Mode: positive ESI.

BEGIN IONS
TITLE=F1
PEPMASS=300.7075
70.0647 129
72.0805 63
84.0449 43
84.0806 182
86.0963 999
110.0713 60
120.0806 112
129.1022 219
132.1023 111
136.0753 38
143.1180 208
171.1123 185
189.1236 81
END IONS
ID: Small ions: 86.0963 C5H12N+, 84.0806 C5H10N+, 72.0805 C4H10N+, 70.0647 C4H8N+. Possible markers: 86.0963 (leucine or isoleucine immonium), 84.0806 (lysine or pipecolate immonium). tR 5.2 min.

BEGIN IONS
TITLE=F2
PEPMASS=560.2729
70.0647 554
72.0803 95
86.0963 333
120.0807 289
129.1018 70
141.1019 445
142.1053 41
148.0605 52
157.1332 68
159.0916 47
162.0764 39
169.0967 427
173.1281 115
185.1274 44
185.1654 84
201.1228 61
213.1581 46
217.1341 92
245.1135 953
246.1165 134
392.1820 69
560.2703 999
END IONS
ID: Likely CC(N)C(=O)N1CCCC1C(=O)NC(Cc1ccccc1)C(=O)N1CCCC1C(=O)NC(CCC(=O)O)C(=O)O or a close isomer (C27H37N5O8, [M+H]+). Class: Polypeptides. (p = 0.75). tR 5.2 min.
Structure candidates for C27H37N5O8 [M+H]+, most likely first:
  CC(N)C(=O)N1CCCC1C(=O)NC(Cc1ccccc1)C(=O)N1CCCC1C(=O)NC(CCC(=O)O)C(=O)O: 0.75
  other: 0.25
Peaks:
  m/z 70.0647 C4H8N+
  m/z 72.0803 C4H10N+
  m/z 86.0963 C5H12N+
  m/z 120.0807 C8H10N+
  m/z 129.1018 C6H13N2O+
  m/z 141.1019 C7H13N2O+
  m/z 148.0605 C5H10NO4+
  m/z 157.1332 C8H17N2O+
  m/z 159.0916 C10H11N2+
  m/z 169.0967 C8H13N2O2+
  m/z 173.1281 C8H17N2O2+
  m/z 185.1274 C9H17N2O2+
  m/z 185.1654 C10H21N2O+
  m/z 201.1228 C9H17N2O3+
  m/z 217.1341 C13H17N2O+
  m/z 245.1135 C10H17N2O5+
  m/z 392.1820 C19H26N3O6+
  m/z 560.2703 C27H38N5O8+ (precursor)

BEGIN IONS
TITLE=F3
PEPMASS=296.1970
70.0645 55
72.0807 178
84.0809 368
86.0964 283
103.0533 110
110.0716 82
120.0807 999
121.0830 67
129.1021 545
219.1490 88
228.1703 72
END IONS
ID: Tentative composition C15H26N3O3+. This ion alone may not settle the call. (p = 0.65). tR 5.4 min.
Peaks:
  m/z 70.0645 C4H8N+
  m/z 72.0807 C4H10N+
  m/z 84.0809 C5H10N+
  m/z 86.0964 C5H12N+
  m/z 103.0533 C8H7+
  m/z 110.0716 C5H8N3+
  m/z 120.0807 C8H10N+
  m/z 129.1021 C6H13N2O+
  m/z 219.1490 C13H19N2O+ (loss of C2H7NO2)
  m/z 228.1703 C11H22N3O2+ (loss of C4H4O)

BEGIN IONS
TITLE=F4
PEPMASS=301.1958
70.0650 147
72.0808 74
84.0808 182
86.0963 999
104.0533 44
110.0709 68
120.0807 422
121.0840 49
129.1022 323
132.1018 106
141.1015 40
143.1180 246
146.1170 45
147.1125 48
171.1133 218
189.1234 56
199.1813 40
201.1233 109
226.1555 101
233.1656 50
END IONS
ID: Small ions: 143.1180 C7H15N2O+, 132.1018 C6H14NO2+, 129.1022 C6H13N2O+, 86.0963 C5H12N+, 84.0808 C5H10N+, 72.0808 C4H10N+, 70.0650 C4H8N+. Possible markers: 86.0963 (leucine or isoleucine immonium), 84.0808 (lysine or pipecolate immonium). Formula candidates: C15H29N2O2S+, score 0.33. tR 5.4 min.

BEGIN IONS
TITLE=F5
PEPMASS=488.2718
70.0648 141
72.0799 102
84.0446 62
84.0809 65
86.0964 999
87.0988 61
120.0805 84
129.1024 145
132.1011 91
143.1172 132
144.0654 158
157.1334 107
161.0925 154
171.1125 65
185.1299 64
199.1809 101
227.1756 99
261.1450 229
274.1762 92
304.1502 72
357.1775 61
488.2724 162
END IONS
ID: Small ions: 157.1334 C8H17N2O+, 144.0654 C6H10NO3+, 129.1024 C6H13N2O+, 120.0805 C8H10N+, 86.0964 C5H12N+, 84.0809 C5H10N+, 84.0446 C4H6NO+, 72.0799 C4H10N+, 70.0648 C4H8N+. Possible markers: 86.0964 (leucine or isoleucine immonium). tR 5.6 min.

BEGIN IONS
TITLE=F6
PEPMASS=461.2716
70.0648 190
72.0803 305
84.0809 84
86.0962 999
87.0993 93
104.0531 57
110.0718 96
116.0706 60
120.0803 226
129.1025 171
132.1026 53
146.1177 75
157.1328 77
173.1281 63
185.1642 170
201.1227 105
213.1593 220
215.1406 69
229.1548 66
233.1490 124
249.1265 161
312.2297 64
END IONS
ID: Small ions: 146.1177 C7H16NO2+, 132.1026 C6H14NO2+, 129.1025 C6H13N2O+, 120.0803 C8H10N+, 116.0706 C5H10NO2+, 86.0962 C5H12N+, 84.0809 C5H10N+, 72.0803 C4H10N+, 70.0648 C4H8N+. Possible markers: 120.0803 (phenylalanine immonium), 86.0962 (leucine or isoleucine immonium), 70.0648 (proline immonium). tR 5.7 min.

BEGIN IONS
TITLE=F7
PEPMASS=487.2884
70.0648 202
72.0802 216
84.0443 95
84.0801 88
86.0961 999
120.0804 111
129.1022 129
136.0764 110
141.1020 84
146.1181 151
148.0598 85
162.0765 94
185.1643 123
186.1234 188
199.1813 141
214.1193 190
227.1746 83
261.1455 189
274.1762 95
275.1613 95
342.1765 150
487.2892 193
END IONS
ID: Small ions: 146.1181 C7H16NO2+, 141.1020 C7H13N2O+, 136.0764 C8H10NO+, 129.1022 C6H13N2O+, 120.0804 C8H10N+, 86.0961 C5H12N+, 84.0801 C5H10N+, 84.0443 C4H6NO+, 72.0802 C4H10N+, 70.0648 C4H8N+. Possible markers: 86.0961 (leucine or isoleucine immonium), 70.0648 (proline immonium). Formula candidates: C21H39N6O7+, score 0.12. tR 5.7 min.

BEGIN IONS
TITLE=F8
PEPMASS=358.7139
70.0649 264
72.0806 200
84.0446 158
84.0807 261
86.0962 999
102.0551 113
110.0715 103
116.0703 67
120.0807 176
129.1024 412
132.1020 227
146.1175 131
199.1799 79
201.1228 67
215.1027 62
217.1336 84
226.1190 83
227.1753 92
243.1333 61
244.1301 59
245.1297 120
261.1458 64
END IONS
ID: Small ions: 146.1175 C7H16NO2+, 132.1020 C6H14NO2+, 129.1024 C6H13N2O+, 120.0807 C8H10N+, 116.0703 C5H10NO2+, 102.0551 C4H8NO2+, 86.0962 C5H12N+, 84.0807 C5H10N+, 84.0446 C4H6NO+, 72.0806 C4H10N+, 70.0649 C4H8N+. Possible markers: 120.0807 (phenylalanine immonium), 86.0962 (leucine or isoleucine immonium), 84.0807 (lysine or pipecolate immonium). tR 5.8 min.

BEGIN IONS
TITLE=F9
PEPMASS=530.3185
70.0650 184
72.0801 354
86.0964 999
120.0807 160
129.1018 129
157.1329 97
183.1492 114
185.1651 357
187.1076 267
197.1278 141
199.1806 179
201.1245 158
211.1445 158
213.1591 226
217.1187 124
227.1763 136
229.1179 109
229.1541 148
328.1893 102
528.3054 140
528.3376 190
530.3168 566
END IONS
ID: Small ions: 120.0807 C8H10N+, 86.0964 C5H12N+, 72.0801 C4H10N+, 70.0650 C4H8N+. Possible markers: 120.0807 (phenylalanine immonium), 86.0964 (leucine or isoleucine immonium), 70.0650 (proline immonium). tR 5.8 min.

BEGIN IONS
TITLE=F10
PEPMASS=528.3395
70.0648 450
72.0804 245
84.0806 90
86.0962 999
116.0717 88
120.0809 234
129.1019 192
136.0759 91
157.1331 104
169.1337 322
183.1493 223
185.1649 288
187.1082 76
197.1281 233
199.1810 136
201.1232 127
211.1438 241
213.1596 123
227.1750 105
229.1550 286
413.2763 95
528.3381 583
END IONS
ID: Small ions: 169.1337 C9H17N2O+, 136.0759 C8H10NO+, 120.0809 C8H10N+, 86.0962 C5H12N+, 84.0806 C5H10N+, 72.0804 C4H10N+, 70.0648 C4H8N+. Possible markers: 120.0809 (phenylalanine immonium), 86.0962 (leucine or isoleucine immonium), 70.0648 (proline immonium). tR 5.8 min.

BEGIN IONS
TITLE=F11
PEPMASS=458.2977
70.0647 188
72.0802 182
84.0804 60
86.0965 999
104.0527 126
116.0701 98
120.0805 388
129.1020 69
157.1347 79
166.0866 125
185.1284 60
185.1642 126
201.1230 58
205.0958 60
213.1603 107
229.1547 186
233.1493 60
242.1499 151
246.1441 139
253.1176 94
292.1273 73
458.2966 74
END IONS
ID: Ion C21H40N5O6+, likely [M+H]+ of C21H39N5O6; structure open. (p = 0.73). tR 5.9 min.
Peaks:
  m/z 70.0647 C4H8N+
  m/z 72.0802 C4H10N+
  m/z 84.0804 C5H10N+
  m/z 86.0965 C5H12N+
  m/z 116.0701 C5H10NO2+
  m/z 120.0805 C8H10N+
  m/z 129.1020 C6H13N2O+
  m/z 166.0866 C9H12NO2+
  m/z 185.1284 C9H17N2O2+
  m/z 185.1642 C10H21N2O+
  m/z 201.1230 C9H17N2O3+
  m/z 213.1603 C11H21N2O2+
  m/z 229.1547 C11H21N2O3+
  m/z 233.1493 C10H21N2O4+
  m/z 242.1499 C11H20N3O3+
  m/z 246.1441 C10H20N3O4+
  m/z 253.1176 C12H17N2O4+
  m/z 458.2966 C21H40N5O6+ (precursor)

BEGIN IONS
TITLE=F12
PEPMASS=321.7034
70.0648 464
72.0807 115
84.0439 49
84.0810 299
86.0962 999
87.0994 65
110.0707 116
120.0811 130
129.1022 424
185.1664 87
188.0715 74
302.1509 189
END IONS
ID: Small ions: 120.0811 C8H10N+, 110.0707 C5H8N3+, 86.0962 C5H12N+, 84.0810 C5H10N+, 72.0807 C4H10N+, 70.0648 C4H8N+. Possible markers: 86.0962 (leucine or isoleucine immonium), 84.0810 (lysine or pipecolate immonium), 70.0648 (proline immonium). tR 5.9 min.

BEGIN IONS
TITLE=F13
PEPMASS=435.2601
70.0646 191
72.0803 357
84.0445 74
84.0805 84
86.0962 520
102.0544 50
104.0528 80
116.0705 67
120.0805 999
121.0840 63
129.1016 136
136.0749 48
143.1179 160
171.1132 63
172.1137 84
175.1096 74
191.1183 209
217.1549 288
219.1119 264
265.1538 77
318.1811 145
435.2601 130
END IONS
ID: Small ions: 143.1179 C7H15N2O+, 120.0805 C8H10N+, 116.0705 C5H10NO2+, 86.0962 C5H12N+, 84.0805 C5H10N+, 84.0445 C4H6NO+, 72.0803 C4H10N+, 70.0646 C4H8N+. Possible markers: 120.0805 (phenylalanine immonium), 86.0962 (leucine or isoleucine immonium), 70.0646 (proline immonium). tR 6.0 min.

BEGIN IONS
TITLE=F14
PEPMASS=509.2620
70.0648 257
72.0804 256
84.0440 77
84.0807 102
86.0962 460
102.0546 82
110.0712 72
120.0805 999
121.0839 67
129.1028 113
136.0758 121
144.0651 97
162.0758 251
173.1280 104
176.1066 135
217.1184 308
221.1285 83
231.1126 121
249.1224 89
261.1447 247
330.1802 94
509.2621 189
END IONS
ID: Tentative composition C24H37N4O8+. (p = 0.78). tR 6.0 min.
Peaks:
  m/z 70.0648 C4H8N+
  m/z 72.0804 C4H10N+
  m/z 84.0440 C4H6NO+
  m/z 84.0807 C5H10N+
  m/z 86.0962 C5H12N+
  m/z 102.0546 C4H8NO2+
  m/z 110.0712 C5H8N3+
  m/z 120.0805 C8H10N+
  m/z 129.1028 C6H13N2O+
  m/z 136.0758 C8H10NO+
  m/z 144.0651 C6H10NO3+
  m/z 162.0758 C6H12NO4+
  m/z 173.1280 C8H17N2O2+
  m/z 176.1066 C11H14NO+
  m/z 217.1184 C9H17N2O4+
  m/z 221.1285 C12H17N2O2+
  m/z 231.1126 C13H15N2O2+
  m/z 249.1224 C13H17N2O3+
  m/z 261.1447 C11H21N2O5+
  m/z 330.1802 C18H24N3O3+
  m/z 509.2621 C24H37N4O8+ (precursor)

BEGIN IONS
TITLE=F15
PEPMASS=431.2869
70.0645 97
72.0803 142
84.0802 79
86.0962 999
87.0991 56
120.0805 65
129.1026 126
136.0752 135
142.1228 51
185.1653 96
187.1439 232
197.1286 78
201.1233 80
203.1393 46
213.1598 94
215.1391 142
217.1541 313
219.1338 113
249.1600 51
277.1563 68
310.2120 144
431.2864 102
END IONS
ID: Tentative composition C20H39N4O6+. (p = 0.58). tR 6.0 min.
Peaks:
  m/z 70.0645 C4H8N+
  m/z 72.0803 C4H10N+
  m/z 84.0802 C5H10N+
  m/z 86.0962 C5H12N+
  m/z 120.0805 C8H10N+
  m/z 129.1026 C6H13N2O+
  m/z 136.0752 C8H10NO+
  m/z 142.1228 C8H16NO+
  m/z 185.1653 C10H21N2O+
  m/z 187.1439 C9H19N2O2+
  m/z 197.1286 C10H17N2O2+
  m/z 201.1233 C9H17N2O3+
  m/z 203.1393 C9H19N2O3+
  m/z 213.1598 C11H21N2O2+
  m/z 215.1391 C10H19N2O3+
  m/z 217.1541 C10H21N2O3+
  m/z 219.1338 C9H19N2O4+
  m/z 310.2120 C16H28N3O3+
  m/z 431.2864 C20H39N4O6+ (precursor)

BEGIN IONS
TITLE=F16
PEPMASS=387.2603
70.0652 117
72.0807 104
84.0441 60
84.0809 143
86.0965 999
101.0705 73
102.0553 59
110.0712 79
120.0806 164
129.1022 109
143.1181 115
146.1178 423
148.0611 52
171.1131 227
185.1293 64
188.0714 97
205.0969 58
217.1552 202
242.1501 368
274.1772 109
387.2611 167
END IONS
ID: Ion C18H35N4O5+, likely [M+H]+ of C18H34N4O5; structure open. (p = 0.78). tR 6.1 min.
Peaks:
  m/z 70.0652 C4H8N+
  m/z 72.0807 C4H10N+
  m/z 84.0441 C4H6NO+
  m/z 84.0809 C5H10N+
  m/z 86.0965 C5H12N+
  m/z 101.0705 C4H9N2O+
  m/z 102.0553 C4H8NO2+
  m/z 110.0712 C5H8N3+
  m/z 120.0806 C8H10N+
  m/z 129.1022 C6H13N2O+
  m/z 143.1181 C7H15N2O+
  m/z 146.1178 C7H16NO2+
  m/z 148.0611 C5H10NO4+
  m/z 171.1131 C8H15N2O2+
  m/z 188.0714 C11H10NO2+
  m/z 205.0969 C11H13N2O2+
  m/z 217.1552 C10H21N2O3+
  m/z 242.1501 C11H20N3O3+
  m/z 387.2611 C18H35N4O5+ (precursor)

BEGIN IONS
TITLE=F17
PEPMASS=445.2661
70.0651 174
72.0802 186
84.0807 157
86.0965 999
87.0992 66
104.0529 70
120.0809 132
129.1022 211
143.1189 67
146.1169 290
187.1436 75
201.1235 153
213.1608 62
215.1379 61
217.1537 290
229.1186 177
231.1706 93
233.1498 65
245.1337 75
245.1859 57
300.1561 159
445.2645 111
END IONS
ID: Small ions: 129.1022 C6H13N2O+, 120.0809 C8H10N+, 86.0965 C5H12N+, 84.0807 C5H10N+, 72.0802 C4H10N+, 70.0651 C4H8N+. Possible markers: 86.0965 (leucine or isoleucine immonium), 84.0807 (lysine or pipecolate immonium), 70.0651 (proline immonium). Formula candidates: C20H37N4O7+, score 0.09. tR 6.1 min.

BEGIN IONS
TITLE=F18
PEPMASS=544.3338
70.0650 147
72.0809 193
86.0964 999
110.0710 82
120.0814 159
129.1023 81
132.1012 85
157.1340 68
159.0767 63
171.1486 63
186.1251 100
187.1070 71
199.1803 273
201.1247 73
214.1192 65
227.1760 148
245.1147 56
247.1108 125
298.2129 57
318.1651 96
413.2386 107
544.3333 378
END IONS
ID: Small ions: 157.1340 C8H17N2O+, 129.1023 C6H13N2O+, 120.0814 C8H10N+, 110.0710 C5H8N3+, 86.0964 C5H12N+, 72.0809 C4H10N+, 70.0650 C4H8N+. Possible markers: 120.0814 (phenylalanine immonium), 86.0964 (leucine or isoleucine immonium). tR 6.2 min.

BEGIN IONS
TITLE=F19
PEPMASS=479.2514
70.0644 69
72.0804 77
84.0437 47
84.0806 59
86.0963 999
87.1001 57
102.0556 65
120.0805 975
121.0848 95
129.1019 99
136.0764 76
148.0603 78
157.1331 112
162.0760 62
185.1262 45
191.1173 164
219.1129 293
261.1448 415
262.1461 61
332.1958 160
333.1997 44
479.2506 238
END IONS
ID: Tentative composition C23H35N4O7+. The call may need more than this one scan. (p = 0.56). tR 6.4 min.
Peaks:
  m/z 70.0644 C4H8N+
  m/z 72.0804 C4H10N+
  m/z 84.0437 C4H6NO+
  m/z 84.0806 C5H10N+
  m/z 86.0963 C5H12N+
  m/z 102.0556 C4H8NO2+
  m/z 120.0805 C8H10N+
  m/z 129.1019 C6H13N2O+
  m/z 136.0764 C8H10NO+
  m/z 148.0603 C5H10NO4+
  m/z 157.1331 C8H17N2O+
  m/z 162.0760 C6H12NO4+
  m/z 191.1173 C11H15N2O+
  m/z 219.1129 C12H15N2O2+
  m/z 261.1448 C11H21N2O5+
  m/z 332.1958 C18H26N3O3+
  m/z 479.2506 C23H35N4O7+ (precursor)

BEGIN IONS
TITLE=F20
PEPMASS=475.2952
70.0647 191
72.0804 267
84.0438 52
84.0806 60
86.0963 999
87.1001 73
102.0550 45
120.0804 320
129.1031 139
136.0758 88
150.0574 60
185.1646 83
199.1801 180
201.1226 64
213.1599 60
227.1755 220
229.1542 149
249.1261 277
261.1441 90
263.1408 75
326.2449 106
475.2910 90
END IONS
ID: Ion C25H39N4O5+, likely [M+H]+ of C25H38N4O5; structure open. Class: Polypeptides. This scan alone may not settle the call. (p = 0.88). tR 6.4 min.
Structure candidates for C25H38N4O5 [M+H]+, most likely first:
  CCC(C)C(NC(=O)C1CCCN1C(=O)C(Cc1ccccc1)NC(=O)C(N)C(C)C)C(=O)O (in silico): 0.11
  CC(C)CC(NC(=O)C1CCCN1C(=O)C(Cc1ccccc1)NC(=O)C(N)C(C)C)C(=O)O (in silico): 0.04
  other: 0.85
Peaks:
  m/z 70.0647 C4H8N+
  m/z 72.0804 C4H10N+
  m/z 84.0438 C4H6NO+
  m/z 84.0806 C5H10N+
  m/z 86.0963 C5H12N+
  m/z 102.0550 C4H8NO2+
  m/z 120.0804 C8H10N+
  m/z 129.1031 C6H13N2O+
  m/z 136.0758 C8H10NO+
  m/z 185.1646 C10H21N2O+
  m/z 199.1801 C11H23N2O+
  m/z 201.1226 C9H17N2O3+
  m/z 213.1599 C11H21N2O2+
  m/z 227.1755 C12H23N2O2+
  m/z 229.1542 C11H21N2O3+
  m/z 261.1441 C11H21N2O5+
  m/z 475.2910 C25H39N4O5+ (precursor)

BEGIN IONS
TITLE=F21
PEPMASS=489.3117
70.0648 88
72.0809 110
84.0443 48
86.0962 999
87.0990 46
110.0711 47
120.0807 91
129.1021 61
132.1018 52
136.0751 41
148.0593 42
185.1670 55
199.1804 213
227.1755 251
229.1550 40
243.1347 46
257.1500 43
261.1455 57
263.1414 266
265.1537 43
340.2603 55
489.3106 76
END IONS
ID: Small ions: 132.1018 C6H14NO2+, 129.1021 C6H13N2O+, 120.0807 C8H10N+, 86.0962 C5H12N+, 72.0809 C4H10N+, 70.0648 C4H8N+. Possible markers: 86.0962 (leucine or isoleucine immonium). Formula candidates: C23H45N4O5S+, score 0.09. tR 6.7 min.

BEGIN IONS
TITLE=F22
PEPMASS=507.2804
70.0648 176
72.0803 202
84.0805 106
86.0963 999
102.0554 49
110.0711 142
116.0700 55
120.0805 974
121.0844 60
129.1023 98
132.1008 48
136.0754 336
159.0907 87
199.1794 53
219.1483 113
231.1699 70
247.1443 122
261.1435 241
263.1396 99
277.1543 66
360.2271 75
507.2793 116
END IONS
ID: Small ions: 159.0907 C10H11N2+, 129.1023 C6H13N2O+, 120.0805 C8H10N+, 116.0700 C5H10NO2+, 110.0711 C5H8N3+, 86.0963 C5H12N+, 84.0805 C5H10N+, 72.0803 C4H10N+, 70.0648 C4H8N+. Possible markers: 120.0805 (phenylalanine immonium), 86.0963 (leucine or isoleucine immonium), 70.0648 (proline immonium). tR 6.7 min.

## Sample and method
Sample origin: Vibrio coralliilyticus
MS platform: impact II
Sample metadata: material: bacterial culture from coral isolate; extract: dried (lyophilized) material
Accession: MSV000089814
